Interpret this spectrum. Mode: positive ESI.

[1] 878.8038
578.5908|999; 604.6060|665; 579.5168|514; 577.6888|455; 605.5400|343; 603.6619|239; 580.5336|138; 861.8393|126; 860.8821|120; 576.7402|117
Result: Best ion formula, uncertain: C55H106NO6+. What was isolated is the M+2 isotope of that ion. RT = 28.1 min

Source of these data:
Sample origin: Homo sapiens
Study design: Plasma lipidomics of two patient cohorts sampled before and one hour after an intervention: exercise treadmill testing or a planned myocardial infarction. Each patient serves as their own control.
This injection: method: LC-MS positive mode, Orbitrap Velos, CSH column; extract: modified Folch chloroform/methanol; material: plasma
Project: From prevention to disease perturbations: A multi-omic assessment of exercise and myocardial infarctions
